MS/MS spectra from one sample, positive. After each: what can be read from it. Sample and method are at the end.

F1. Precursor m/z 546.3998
# >30%
71.0857 [C5H11+]	89.0597	121.0648 [C8H9O+]	133.0859
# 5-30%
57.0704 [C4H9+]	85.1013 [C6H13+]	87.0440 [C4H7O2+]	93.0699 [C7H9+]	147.0803 [C10H11O+]	165.0911 [C10H13O2+]	177.1123	209.1165 [C12H17O3+]	247.2051 [C17H27O+]	291.2310 [C19H31O2+]	335.2576	403.2324 [C20H35O8+]	529.3719 [C29H53O8+ loss of NH3]
# <5%
447.3468
ID: Tentatively CCCCCCCCCc1ccc(OCCOCCOCCOCCOCCOCCOCCO)cc1 or a related isomer (C29H52O8, [M+NH4]+). Estimated probability 0.52. Retention 6.8 min.
Ranked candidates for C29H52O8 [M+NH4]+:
- CCCCCCCCCc1ccc(OCCOCCOCCOCCOCCOCCOCCO)cc1 (0.22)
- CCCCCCC(C)(C)c1ccc(OCCOCCOCCOCCOCCOCCOCCO)cc1 (0.18)
- not listed (0.60)

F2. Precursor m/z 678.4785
# >30%
71.0858 [C5H11+]	89.0597 [C4H9O2+]	133.0859 [C6H13O3+]
# 5-30%
57.0703 [C4H9+]	85.1012 [C6H13+]	87.0441 [C4H7O2+]	121.0647 [C8H9O+]	131.0703 [C6H11O3+]	147.0804 [C10H11O+]	165.0910 [C10H13O2+]	177.1122 [C8H17O4+]	247.2054 [C17H27O+]	291.2312 [C19H31O2+]
# <5%
149.0964	163.1117	175.0966 [C8H15O4+]	335.2585 [C21H35O3+]	447.3462
ID: Tentatively CCCCCCCCCc1ccc(OCCOCCOCCOCCOCCOCCOCCOCCOCCOCCO)cc1 or a related isomer (C35H64O11, [M+NH4]+). Estimated probability 0.52. Retention 6.8 min.
Ranked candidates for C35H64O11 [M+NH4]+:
- CCCCCCCCCc1ccc(OCCOCCOCCOCCOCCOCCOCCOCCOCCOCCO)cc1 (0.18)
- CCCCCCC(C)(C)c1ccc(OCCOCCOCCOCCOCCOCCOCCOCCOCCOCCO)cc1 (0.14)
- CC(C)CC(C)CC(C)c1ccc(OCCOCCOCCOCCOCCOCCOCCOCCOCCOCCO)cc1 (0.06)
- not listed (0.62)

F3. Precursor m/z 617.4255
# >30%
89.0597 [C4H9O2+ (*CCOCCO)]	133.0860 [C6H13O3+ (*CCOCCOCCO)]
# 5-30%
57.0703 [C4H9+ (*CCCC)]	59.0497 [C3H7O+]	71.0858 [C5H11+ (*CCCCC)]	85.1012 [C6H13+ (*CCCCCC)]	117.0910 [C6H13O2+]	121.0643 [C8H9O+]	131.9394	177.1116 [C8H17O4+ (*CCOCCOCCOCCO)]	180.2012	193.8648	229.1616	247.2047 [C17H27O+ (*CCOc1ccc(CCCCCCCCC)cc1)]	251.0780	291.2316 [C19H31O2+ (*CCOCCOc1ccc(CCCCCCCCC)cc1)]
ID: [M+H]+ of C33H60O10, probably Nonoxynol-9, CCCCCCCCCc1ccc(OCCOCCOCCOCCOCCOCCOCCOCCOCCO)cc1. Estimated probability 0.72. Retention 6.8 min.
Ranked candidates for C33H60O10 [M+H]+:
- Nonoxynol-9, CCCCCCCCCc1ccc(OCCOCCOCCOCCOCCOCCOCCOCCOCCO)cc1 (0.72)
- CCC(C)CC(C)(CC)c1ccc(OCCOCCOCCOCCOCCOCCOCCOCCOCCO)cc1 (0.04)
- not listed (0.24)

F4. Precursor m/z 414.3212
# >30%
71.0857 [C5H11+]	85.1012 [C6H13+]	89.0597	121.0647 [C8H9O+]	133.0859	165.0909 [C10H13O2+]	271.1534 [C14H23O5+]
# 5-30%
57.0703 [C4H9+]	80.9481	90.9766	93.0699 [C7H9+]	177.1124	209.1174 [C12H17O3+]	247.2058	272.1570	397.2957 [C23H41O5+ loss of NH3]
# <5%
119.0856	147.0804
ID: Tentatively nonoxynol 4, CCCCCCCCCc1ccc(OCCOCCOCCOCCO)cc1 or a related isomer (C23H40O5, [M+NH4]+). Estimated probability 0.51. Retention 6.8 min.
Ranked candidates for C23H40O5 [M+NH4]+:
- CCCCCCC(C)(C)c1ccc(OCCOCCOCCOCCO)cc1 (0.30)
- nonoxynol 4, CCCCCCCCCc1ccc(OCCOCCOCCOCCO)cc1 (0.19)
- not listed (0.51)

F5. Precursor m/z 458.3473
# >30%
71.0858 [C5H11+]	89.0597	121.0647 [C8H9O+]	133.0859	165.0910 [C10H13O2+]	315.1799 [C16H27O6+]
# 5-30%
57.0703 [C4H9+]	85.1012 [C6H13+]	93.0699 [C7H9+]	147.0803 [C10H11O+]	177.1122	209.1172 [C12H17O3+]	247.2053 [C17H27O+]	291.2309	316.1836	441.3208 [C25H45O6+ loss of NH3]
# <5%
87.0442 [C4H7O2+]	227.1277
ID: Tentatively CCCCCCCCCc1ccc(OCCOCCOCCOCCOCCO)cc1 or a related isomer (C25H44O6, [M+NH4]+). Estimated probability 0.51. Retention 6.9 min.
Ranked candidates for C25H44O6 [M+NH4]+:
- CCCCCCC(C)(C)c1ccc(OCCOCCOCCOCCOCCO)cc1 (0.28)
- CCCCCCCCCc1ccc(OCCOCCOCCOCCOCCO)cc1 (0.14)
- not listed (0.58)

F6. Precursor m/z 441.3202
# >30%
71.0858 [C5H11+]	89.0598	90.9766	121.0647 [C8H9O+]	133.0862
# 5-30%
57.0703 [C4H9+]	73.0288 [C3H5O2+]	85.1012 [C6H13+]	87.0443 [C4H7O2+]	95.0854 [C7H11+]	109.1013 [C8H13+]	158.9643	165.0909 [C10H13O2+]	177.1120	199.1239	247.2058 [C17H27O+]	313.2727 [C19H37O3+]	315.1801 [C16H27O6+]
ID: Tentatively CCCCCCCCCc1ccc(OCCOCCOCCOCCOCCO)cc1 or a related isomer (C25H44O6, [M+H]+). Estimated probability 0.52. Retention 6.9 min.
Ranked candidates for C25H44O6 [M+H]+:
- CCCCCCCCCc1ccc(OCCOCCOCCOCCOCCO)cc1 (0.28)
- CCCCCCC(C)(C)c1ccc(OCCOCCOCCOCCOCCO)cc1 (0.14)
- not listed (0.58)

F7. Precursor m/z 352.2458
# >30%
81.0186 [CH5O4+]	194.1150 [C9H17NNaO2+]
# 5-30%
80.9482	90.9767	94.0263 [C3H5NNaO+]	108.0421 [C4H7NNaO+]	136.0735 [C6H11NNaO+]	150.0888 [C7H13NNaO+]	165.1125 [C7H17O4+]	180.0990 [C8H15NNaO2+]	210.1099 [C9H17NNaO3+]
# <5%
122.0576	195.1188
ID: Likely formula C18H35NO4 ([M+Na]+, ion C18H35NNaO4+). Estimated probability 0.78. Retention 7.0 min.
Ranked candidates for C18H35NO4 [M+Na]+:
- CCCCCCCCC1OOC(CCCCCCCC(N)=O)O1 (in silico) (0.19)
- not listed (0.81)

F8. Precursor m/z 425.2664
# >30%
112.9999 [CH6O4P+]	169.0262 [C4H10O5P+]	313.2729 [C19H37O3+]
# 5-30%
57.0704 [C4H9+]	71.0858 [C5H11+]	85.1012 [C6H13+]	89.0597 [C4H9O2+]	90.9767	95.0856 [C7H11+]	133.0857 [C6H13O3+]	220.9343	314.2766
# <5%
57.0340	81.0700 [C6H9+]	83.0856	109.1011	187.0368	288.9207
ID: Tentatively CCCCCCCCCCCCCCCC(=O)OCC(O)COP(=O)(O)OC or a related isomer (C20H41O7P, [M+H]+). Likely class: Glycerophospholipids. Estimated probability 0.67. Retention 7.0 min.
Ranked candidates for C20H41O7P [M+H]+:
- CCCCCCCCCCCCCCCC(=O)OCC(O)COP(=O)(O)OC (0.67)
- CCCCCCCCCCCCCCCC(=O)OC(CO)COP(=O)(O)OC (in silico) (0.03)
- not listed (0.30)

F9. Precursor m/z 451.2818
# >30%
112.9999 [CH6O4P+]	169.0263 [C4H10O5P+]	339.2902 [C21H39O3+]
# 5-30%
83.0856 [C6H11+]	90.9768	95.0856 [C7H11+]	137.0595 [C8H9O2+]
# <5%
55.0547	57.0339	69.0702 [C5H9+]	89.0596 [C4H9O2+]	105.1061	120.0901	135.1173 [C10H15+]	152.1972	202.1414	391.3149	448.0095
ID: Likely formula C22H43O7P ([M+H]+, ion C22H44O7P+). Estimated probability 0.78. Retention 7.2 min.
Ranked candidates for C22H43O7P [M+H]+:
- CCCCCCCCC=CCCCCCCCC(=O)OCC(O)COP(=O)(O)OC (0.46)
- CCCCCCCCC=CCCCCCCCC(=O)OC(CO)COP(=O)(O)OC (0.08)
- CCCCCCCCC=CCCCCCCCC(=O)OCC(O)COCP(=O)(O)O (0.03)
- not listed (0.43)

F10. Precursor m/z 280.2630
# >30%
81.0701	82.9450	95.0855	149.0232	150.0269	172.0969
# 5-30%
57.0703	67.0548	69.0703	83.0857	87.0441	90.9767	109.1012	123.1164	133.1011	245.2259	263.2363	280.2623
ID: Ion formula C18H34NO+; adduct and structure open. A better scan would help confirm this. Much of the strong signal is not assigned to this ion. Retention 7.2 min.

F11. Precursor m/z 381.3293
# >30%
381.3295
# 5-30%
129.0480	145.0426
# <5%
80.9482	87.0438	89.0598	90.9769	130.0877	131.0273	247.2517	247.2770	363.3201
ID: Mass differences fit H2O to 363.3201. Low-mass fragments fit 89.0598 C4H9O2+, 87.0438 C4H7O2+. Formula: undetermined. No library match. Retention 7.3 min.

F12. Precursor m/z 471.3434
# >30%
471.3435 [C28H48NaO4+ (precursor)]
# 5-30%
321.2761 [C19H38NaO2+]	322.2792
# <5%
213.0887 [C12H14NaO2+]
ID: Ion formula probably C28H48NaO4+. A better scan would help confirm this. Estimated probability 0.80. Retention 7.5 min.
Ranked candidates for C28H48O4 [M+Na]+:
- Typhasterol, CC(C)C(C)C(O)C(O)C(C)C1CCC2C3CC(=O)C4CC(O)CCC4(C)C3CCC12C (0.20)
- not listed (0.80)

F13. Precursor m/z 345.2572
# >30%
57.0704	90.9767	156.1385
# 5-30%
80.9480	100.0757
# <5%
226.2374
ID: Low-mass fragments fit 156.1385 C9H18NO+, 100.0757 C5H10NO+, 57.0704 C4H9+. Formula: undetermined. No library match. Retention 7.6 min.

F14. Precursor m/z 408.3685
# >30%
89.0598	133.0859
# 5-30%
57.0704 [C4H9+]	71.0859 [C5H11+]	85.1014 [C6H13+]	112.9998	169.0259	177.1124	195.1228 [C8H19O5+]	391.3420 [C22H47O5+ loss of NH3]
# <5%
69.0702	73.0652	83.0857	97.1013	151.0969	280.8287	392.3448	397.1915
ID: Tentatively 2-[2-[2-(2-tetradecoxyethoxy)ethoxy]ethoxy]ethanol, CCCCCCCCCCCCCCOCCOCCOCCOCCO or a related isomer (C22H46O5, [M+NH4]+). Estimated probability 0.68. Retention 7.8 min.
Ranked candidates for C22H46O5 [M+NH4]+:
- 2-[2-[2-(2-tetradecoxyethoxy)ethoxy]ethoxy]ethanol, CCCCCCCCCCCCCCOCCOCCOCCOCCO (0.68)
- not listed (0.32)

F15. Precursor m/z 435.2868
# >30%
112.9998 [CH6O4P+]	153.0546 [C8H9O3+]	169.0262 [C4H10O5P+]	177.0911 [C11H13O2+]	178.0941
# 5-30%
69.0703 [C5H9+]	81.0701 [C6H9+]	95.0854 [C7H11+]	137.0598 [C8H9O2+]	138.0629	187.0361 [C4H12O6P+]	191.1066 [C12H15O2+]	192.1100
# <5%
57.0703	90.9770	109.1013	141.0546 [C7H9O3+]	163.0753
ID: Likely formula C22H43O6P ([M+H]+, ion C22H44O6P+). A better scan would help confirm this. Estimated probability 0.87. Retention 7.8 min.
Ranked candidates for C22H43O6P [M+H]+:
- CCCCCCCCC=CCCCCCCC=COCC(O)COP(=O)(O)OC (in silico) (0.12)
- not listed (0.88)

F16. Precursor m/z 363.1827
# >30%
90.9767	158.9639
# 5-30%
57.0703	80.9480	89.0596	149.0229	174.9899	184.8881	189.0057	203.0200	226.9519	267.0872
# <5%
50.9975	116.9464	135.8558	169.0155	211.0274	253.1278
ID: Low-mass fragments fit 89.0596 C4H9O2+, 57.0703 C4H9+. Formula: undetermined. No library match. Retention 8.0 min.

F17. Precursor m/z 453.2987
# >30%
112.9997 [CH6O4P+]	169.0260 [C4H10O5P+]	341.3060 [C21H41O3+]
# 5-30%
57.0703 [C4H9+]	71.0857 [C5H11+]	95.0854 [C7H11+]
# <5%
80.9480	81.0701	85.1013	89.0598 [C4H9O2+]	90.9768	133.0871	341.3459	342.3077
ID: Tentatively CCCCCCCCCCCCCCCCCC(=O)OCC(O)COP(=O)(O)OC or a related isomer (C22H45O7P, [M+H]+). Estimated probability 0.64. Retention 8.0 min.
Ranked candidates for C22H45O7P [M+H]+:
- CCCCCCCCCCCCCCCCCC(=O)OCC(O)COP(=O)(O)OC (0.64)
- CCCCCCCCCCCCCCCCCC(=O)OC(CO)COP(=O)(O)OC (in silico) (0.03)
- not listed (0.33)

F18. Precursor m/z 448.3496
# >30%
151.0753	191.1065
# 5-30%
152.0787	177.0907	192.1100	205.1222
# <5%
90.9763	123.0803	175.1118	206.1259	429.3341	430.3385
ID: Likely formula C28H46O4 ([M+H]+, ion C28H47O4+). The selected precursor is its M+1 isotope peak. Estimated probability 0.87. Retention 8.1 min.

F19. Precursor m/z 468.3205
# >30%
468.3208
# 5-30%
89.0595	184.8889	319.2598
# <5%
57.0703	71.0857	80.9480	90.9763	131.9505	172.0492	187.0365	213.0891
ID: Low-mass fragments fit 89.0595 C4H9O2+, 71.0857 C5H11+, 57.0703 C4H9+. Possible markers: 89.0595 (polyethylene glycol unit). Formula: undetermined. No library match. Retention 8.1 min.

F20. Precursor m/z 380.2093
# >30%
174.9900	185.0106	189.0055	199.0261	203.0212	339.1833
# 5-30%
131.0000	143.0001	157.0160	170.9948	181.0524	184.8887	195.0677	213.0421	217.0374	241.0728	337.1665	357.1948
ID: Reads as metal adduct ion. Estimated probability 0.87. Retention 8.2 min.

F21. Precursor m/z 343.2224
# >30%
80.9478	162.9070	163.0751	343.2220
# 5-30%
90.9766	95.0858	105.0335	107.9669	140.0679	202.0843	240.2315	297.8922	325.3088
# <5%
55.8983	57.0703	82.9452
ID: Low-mass fragments fit 95.0858 C7H11+, 57.0703 C4H9+. Formula: undetermined. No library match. Retention 8.2 min.

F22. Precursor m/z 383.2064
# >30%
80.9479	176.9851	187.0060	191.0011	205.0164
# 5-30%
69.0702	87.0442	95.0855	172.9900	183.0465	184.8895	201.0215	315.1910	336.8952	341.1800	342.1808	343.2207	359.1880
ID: Low-mass fragments fit 95.0855 C7H11+, 87.0442 C4H7O2+, 69.0702 C5H9+. Formula: undetermined. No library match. Retention 8.2 min.

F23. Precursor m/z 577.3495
# >30%
577.3506 [C34H50NaO6+ (precursor)]
# 5-30%
59.0496 [C3H7O+]	87.0443 [C4H7O2+]	111.0183	293.1631	340.1168
ID: Likely formula C34H50O6 ([M+Na]+, ion C34H50NaO6+). Another ion of the same compound would help confirm this. Estimated probability 0.78. Retention 8.5 min.

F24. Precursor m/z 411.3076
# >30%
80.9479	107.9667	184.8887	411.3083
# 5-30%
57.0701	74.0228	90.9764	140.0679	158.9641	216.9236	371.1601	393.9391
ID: Ion formula C22H44NaO5+; adduct and structure open. Another ion of the same compound would help confirm this. Retention 8.7 min.

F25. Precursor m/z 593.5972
# >30%
310.3092 [C20H40NO+]
# 5-30%
184.8886	252.8764	309.3275 [C20H41N2+]	327.3365 [C20H43N2O+]	593.5947 [C38H77N2O2+ (precursor)]
# <5%
67.0550	311.3131	320.8636	438.6952	439.1057	554.2650
ID: Likely CCCCCCCCCCCCCCCCCC(=O)NCCNC(=O)CCCCCCCCCCCCCCCCC or a close isomer (C38H76N2O2, [M+H]+). Estimated probability 0.74. Retention 9.1 min.
Ranked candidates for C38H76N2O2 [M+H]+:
- CCCCCCCCCCCCCCCCCC(=O)NCCNC(=O)CCCCCCCCCCCCCCCCC (0.74)
- not listed (0.26)

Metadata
Sample origin: Mus musculus
Instrument: Q Exactive
Preparation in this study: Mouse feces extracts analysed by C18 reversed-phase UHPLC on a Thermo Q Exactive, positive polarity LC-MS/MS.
Study design: Fecal metabolomics of mice on different diets (high-fat, low-fat, normal chow) comparing wild type with Fpr1 knockout mice, plus ob/ob mice. The study asks how Fpr1 loss and diet shape the gut metabolome in type 2 diabetes models.
Run details: material: feces; genotype: Fpr1 knockout; medium: high-fat diet
Dataset: SEED - Fpr1
